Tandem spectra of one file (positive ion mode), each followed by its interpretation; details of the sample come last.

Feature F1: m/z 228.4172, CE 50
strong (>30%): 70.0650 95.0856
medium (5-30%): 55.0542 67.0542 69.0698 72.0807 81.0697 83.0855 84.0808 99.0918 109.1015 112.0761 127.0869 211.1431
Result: Formula: undetermined. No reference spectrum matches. Observed at 0.7 min.

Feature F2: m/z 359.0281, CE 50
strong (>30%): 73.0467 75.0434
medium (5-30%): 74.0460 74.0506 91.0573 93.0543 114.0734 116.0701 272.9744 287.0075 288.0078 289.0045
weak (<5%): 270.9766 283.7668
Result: Fragments with one fitting formula: 116.0701 C5H10NO2+, 93.0543 C3H9O3+. Formula: undetermined. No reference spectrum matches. Observed at 0.7 min.

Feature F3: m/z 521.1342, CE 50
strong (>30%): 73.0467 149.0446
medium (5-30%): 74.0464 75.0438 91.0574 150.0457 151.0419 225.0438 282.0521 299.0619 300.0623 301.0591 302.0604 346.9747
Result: Fragments with one fitting formula: 149.0446 C5H9O5+, 75.0438 C3H7O2+. Formula: undetermined. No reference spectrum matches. Observed at 0.7 min.

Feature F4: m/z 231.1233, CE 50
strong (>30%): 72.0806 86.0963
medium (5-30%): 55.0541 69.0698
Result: Fragments with one fitting formula: 86.0963 C5H12N+, 72.0806 C4H10N+, 69.0698 C5H9+, 55.0541 C4H7+. Formula: undetermined. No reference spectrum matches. The spectrum may be mixed. Observed at 3.8 min.

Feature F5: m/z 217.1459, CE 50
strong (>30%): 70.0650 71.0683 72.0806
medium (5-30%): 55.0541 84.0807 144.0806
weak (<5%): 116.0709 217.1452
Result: Best ion formula, uncertain: C12H17N4+. The spectrum may be mixed. Observed at 6.0 min.
Peak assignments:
217.1452 precursor
144.0806 C10H10N+ (C2H7N3 lost)
84.0807 C5H10N+ (C7H7N3 lost)
72.0806 C4H10N+ (C8H7N3 lost)
70.0650 C4H8N+ (C8H9N3 lost)
55.0541 C4H7+ (C8H10N4 lost)

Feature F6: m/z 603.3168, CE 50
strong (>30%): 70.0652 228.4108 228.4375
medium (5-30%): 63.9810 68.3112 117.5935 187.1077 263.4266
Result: Best ion formula, uncertain: C34H43N4O6+. Some main peaks are unassigned, so the spectrum may be mixed. Observed at 6.0 min.

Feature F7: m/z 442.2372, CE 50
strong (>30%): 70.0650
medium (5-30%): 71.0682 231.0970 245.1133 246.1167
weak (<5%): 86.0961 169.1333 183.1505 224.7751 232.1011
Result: Likely formula C20H32N4O7 ([M+H]+, ion C20H33N4O7+). Likely class: Polypeptides. What was isolated is the M+1 isotope of that ion. Observed at 6.4 min.

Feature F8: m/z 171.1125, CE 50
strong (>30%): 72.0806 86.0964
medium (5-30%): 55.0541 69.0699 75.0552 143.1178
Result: The ion is C8H15N2O2+. This scan alone may not settle the call. Observed at 6.8 min.
Peak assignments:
143.1178 C7H15N2O+ (CO lost)
86.0964 C5H12N+ (C3H3NO2 lost)
75.0552 C2H7N2O+ (C6H8O lost)
72.0806 C4H10N+ (C4H5NO2 lost)
69.0699 C5H9+ (C3H6N2O2 lost)
55.0541 C4H7+ (C4H8N2O2 lost)

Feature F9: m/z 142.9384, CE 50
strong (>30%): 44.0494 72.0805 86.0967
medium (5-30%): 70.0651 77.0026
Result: Formula: undetermined. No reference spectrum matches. Observed at 8.6 min.

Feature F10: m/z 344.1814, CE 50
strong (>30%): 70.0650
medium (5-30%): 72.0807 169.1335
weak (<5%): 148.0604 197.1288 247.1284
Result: [M+H]+ of C15H25N3O6; probably Pro-Val-Glu, CC(C)C(NC(=O)C1CCCN1)C(=O)NC(CCC(=O)O)C(=O)O or a near isomer. Observed at 8.8 min.
Peak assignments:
169.1335 C9H17N2O+ (C6H9NO5 lost)
72.0807 C4H10N+
70.0650 C4H8N+
Ranked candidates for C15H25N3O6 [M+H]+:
73% Pro-Val-Glu, CC(C)C(NC(=O)C1CCCN1)C(=O)NC(CCC(=O)O)C(=O)O
27% something else

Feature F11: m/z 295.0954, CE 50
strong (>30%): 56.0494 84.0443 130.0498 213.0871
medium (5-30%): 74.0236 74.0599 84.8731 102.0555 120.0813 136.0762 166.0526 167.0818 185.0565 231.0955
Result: Tentatively C[S+]([O-])CCC(NC(=O)C(N)CCC(=O)O)C(=O)O or a related isomer (C10H18N2O6S, [M+H]+). Likely class: Carboxylic acids and derivatives. Observed at 9.6 min.
Peak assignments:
213.0871 C9H13N2O4+ (CH6O2S lost)
167.0818 C8H11N2O2+ (C2H8O4S lost)
166.0526 C5H12NO3S+ (C5H7NO3 lost)
136.0762 C8H10NO+ (C2H9NO5S lost)
130.0498 C5H8NO3+ (C5H11NO3S lost)
120.0813 C8H10N+ (C2H9NO6S lost)
102.0555 C4H8NO2+ (C6H11NO4S lost)
84.0443 C4H6NO+
74.0599 C3H8NO+
74.0236 C2H4NO2+
56.0494 C3H6N+
Ranked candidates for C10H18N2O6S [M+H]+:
36% C[S+]([O-])CCC(NC(=O)C(N)CCC(=O)O)C(=O)O
14% gamma-Glutamyl-methionine sulfoxide, C[S+]([O-])CCC(NC(=O)CCC(N)C(=O)O)C(=O)O
4% CSCCC(N)C(=O)OOC(=O)C(N)CCC(=O)O
3% CS(=O)CCC(N)C(=O)NC(CCC(=O)O)C(=O)O (in silico)
43% something else

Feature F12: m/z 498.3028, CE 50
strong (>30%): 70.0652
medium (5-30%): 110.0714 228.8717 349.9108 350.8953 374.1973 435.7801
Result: Fragments with one fitting formula: 110.0714 C5H8N3+, 70.0652 C4H8N+. Formula: undetermined. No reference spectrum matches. Observed at 12.0 min.

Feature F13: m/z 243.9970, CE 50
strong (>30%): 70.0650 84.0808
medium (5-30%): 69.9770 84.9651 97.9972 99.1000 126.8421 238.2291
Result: Formula: undetermined. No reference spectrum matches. Observed at 16.7 min.

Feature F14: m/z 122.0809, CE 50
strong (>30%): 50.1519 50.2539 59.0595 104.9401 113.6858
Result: Best ion formula, uncertain: C4H12NO3+. This scan alone may not settle the call. Some main peaks are unassigned, so the spectrum may be mixed. Observed at 17.6 min.

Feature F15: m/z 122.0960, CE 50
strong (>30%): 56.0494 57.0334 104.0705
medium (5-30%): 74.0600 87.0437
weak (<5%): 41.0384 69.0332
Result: The ion is C8H12N+. The spectrum may be mixed. Observed at 18.3 min.

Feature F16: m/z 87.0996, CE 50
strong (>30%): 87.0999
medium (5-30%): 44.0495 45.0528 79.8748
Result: The ion is C5H12N+. What was isolated is the M+1 isotope of that ion. Observed at 19.9 min.

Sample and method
MS platform: Thermo Orbitrap Exploris 240
Run type: pooled QC
Run details: material: Bacterial cells
Title: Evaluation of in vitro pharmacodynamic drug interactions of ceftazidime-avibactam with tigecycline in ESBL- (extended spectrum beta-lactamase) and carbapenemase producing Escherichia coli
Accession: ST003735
